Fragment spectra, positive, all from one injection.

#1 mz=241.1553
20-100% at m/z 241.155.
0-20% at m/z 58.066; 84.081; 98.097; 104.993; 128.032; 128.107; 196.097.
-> Composition C12H21N2O3+; not identified further. A better scan would help confirm this. Confidence 0.96. RT = 7.8 min Collision energy 30.
Peak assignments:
58.066 = C3H8N+
84.081 = C5H10N+
98.097 = C6H12N+
128.107 = C7H14NO+
196.097 = C10H14NO3+ loss of C2H7N
241.155 = C12H21N2O3+ precursor

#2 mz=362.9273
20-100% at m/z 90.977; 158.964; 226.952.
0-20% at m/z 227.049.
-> Reads as inorganic or metal-containing ion. Confidence 0.80. RT = 7.8 min Collision energy 30.

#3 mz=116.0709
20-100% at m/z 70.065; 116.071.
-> [M+H]+ of C5H9NO2; probably Proline, O=C(O)C1CCCN1 or a near isomer. Likely class: Carboxylic acids and derivatives. Confidence 0.84. RT = 7.8 min Collision energy 30.
Peak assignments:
70.065 = C4H8N+ loss of CH2O2
116.071 = C5H10NO2+ precursor
Chance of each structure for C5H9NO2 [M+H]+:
Proline, O=C(O)C1CCCN1 0.43
not listed 0.57

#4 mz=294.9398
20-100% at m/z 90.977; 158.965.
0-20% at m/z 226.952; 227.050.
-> Reads as inorganic or metal-containing ion. Confidence 0.80. RT = 7.8 min Collision energy 30.

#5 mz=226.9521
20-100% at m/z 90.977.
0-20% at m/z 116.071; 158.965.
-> Reads as salt cluster ion (C3H3O6Na4+). Confidence 0.97. RT = 7.8 min Collision energy 30.

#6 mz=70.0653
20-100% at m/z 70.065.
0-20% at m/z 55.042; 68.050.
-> Composition C4H8N+; not identified further. RT = 7.9 min Collision energy 30.

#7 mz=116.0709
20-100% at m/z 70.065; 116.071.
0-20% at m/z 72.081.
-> [M+H]+ of C5H9NO2; probably Proline, O=C(O)C1CCCN1 or a near isomer. Likely class: Carboxylic acids and derivatives. Confidence 0.84. RT = 7.9 min Collision energy 30.
Peak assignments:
70.065 = C4H8N+ loss of CH2O2
116.071 = C5H10NO2+ precursor
Chance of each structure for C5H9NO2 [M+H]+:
Proline, O=C(O)C1CCCN1 0.43
not listed 0.57

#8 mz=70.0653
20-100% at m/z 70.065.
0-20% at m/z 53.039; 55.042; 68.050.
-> Composition C4H8N+; not identified further. RT = 7.9 min Collision energy 30.

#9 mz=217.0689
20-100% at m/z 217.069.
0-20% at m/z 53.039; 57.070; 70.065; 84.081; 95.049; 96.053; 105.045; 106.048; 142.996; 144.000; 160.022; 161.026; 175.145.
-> Fragments with one fitting formula: 105.045 C6H5N2+, 70.065 C4H8N+, 57.070 C4H9+, 53.039 C4H5+. Often a marker: 70.065 (proline immonium); isomers are possible. RT = 8.0 min Collision energy 30.

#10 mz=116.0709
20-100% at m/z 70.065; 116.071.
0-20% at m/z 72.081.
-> [M+H]+ of C5H9NO2; probably Proline, O=C(O)C1CCCN1 or a near isomer. Likely class: Carboxylic acids and derivatives. Confidence 0.84. RT = 8.0 min Collision energy 30.
Peak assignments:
70.065 = C4H8N+ loss of CH2O2
72.081 = C4H10N+ loss of CO2
116.071 = C5H10NO2+ precursor
Chance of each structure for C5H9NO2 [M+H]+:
Proline, O=C(O)C1CCCN1 0.43
not listed 0.57

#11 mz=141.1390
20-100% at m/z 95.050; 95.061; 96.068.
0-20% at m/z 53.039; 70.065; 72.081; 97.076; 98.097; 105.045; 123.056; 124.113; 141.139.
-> Ion C8H17N2+, likely [M+H]+ of C8H16N2; structure open. The spectrum may be mixed. RT = 8.0 min Collision energy 30.

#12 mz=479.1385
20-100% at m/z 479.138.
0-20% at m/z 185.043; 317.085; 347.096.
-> Ion C17H28NaO14+, likely [M+Na]+ of C17H28O14; structure open. Confidence 0.89. RT = 8.0 min Collision energy 30.
Peak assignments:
185.043 = C6H10NaO5+
317.085 = C11H18NaO9+
347.096 = C12H20NaO10+
479.138 = C17H28NaO14+ precursor

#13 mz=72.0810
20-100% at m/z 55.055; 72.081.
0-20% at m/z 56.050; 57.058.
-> Composition C4H10N+; not identified further. May be an in-source fragment. Confidence 1.00. RT = 8.0 min Collision energy 30.
Peak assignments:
55.055 = C4H7+ loss of NH3
72.081 = C4H10N+ precursor

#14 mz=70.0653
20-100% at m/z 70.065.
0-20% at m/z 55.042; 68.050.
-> Composition C4H8N+; not identified further. RT = 8.0 min Collision energy 30.

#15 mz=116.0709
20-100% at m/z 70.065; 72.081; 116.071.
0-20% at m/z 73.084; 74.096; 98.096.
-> [M+H]+ of C5H9NO2; probably Proline, O=C(O)C1CCCN1 or a near isomer. Likely class: Carboxylic acids and derivatives. Confidence 0.83. The spectrum may be mixed. RT = 8.0 min Collision energy 30.
Peak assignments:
70.065 = C4H8N+ loss of CH2O2
72.081 = C4H10N+ loss of CO2
116.071 = C5H10NO2+ precursor
Chance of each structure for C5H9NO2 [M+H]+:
Proline, O=C(O)C1CCCN1 0.42
not listed 0.58

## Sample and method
Sample origin: Homo sapiens
Instrument: Thermo Q Exactive Plus Orbitrap
Time: time point 11
Method: HILIC, positive mode
Material: jejunum lumen supernatant
Sample metadata: factor: Time point 11
Title: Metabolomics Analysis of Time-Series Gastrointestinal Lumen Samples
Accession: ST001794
